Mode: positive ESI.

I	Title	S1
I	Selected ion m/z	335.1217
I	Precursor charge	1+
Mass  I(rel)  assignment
335.1216  10000  C14H20N2NaO6+ precursor
275.1004  2413  C12H16N2NaO4+ (C2H4O2 lost)
276.1042  271
257.0898  119  C12H14N2NaO3+ (C2H6O3 lost)
305.1108  104  C13H18N2NaO5+ (CH2O lost)
258.0737  100  C12H13NNaO4+ (C2H7NO2 lost)
318.0959  94
120.0810  73
317.1113  69
127.0393  66
147.0555  62
72.0811  56
149.0712  54
-> Ion C14H20N2NaO6+, likely [M+Na]+ of C14H20N2O6; structure open. It comes off at 2.0 min.
Chance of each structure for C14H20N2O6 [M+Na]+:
- 4,6-bis(2,3-dihydroxypropyl)benzene-1,3-dicarboxamide, NC(=O)c1cc(C(N)=O)c(CC(O)CO)cc1CC(O)CO: 0.07
- 2,4-bis(2,3-dihydroxypropyl)benzene-1,3-dicarboxamide, NC(=O)c1ccc(CC(O)CO)c(C(N)=O)c1CC(O)CO: 0.03
- other: 0.90

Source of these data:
Species: Homo sapiens
Mass spectrometer: Q Exactive
Study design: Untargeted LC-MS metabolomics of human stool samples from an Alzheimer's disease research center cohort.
This injection: material: stool
Project: U19 Stanford ADRC Samples
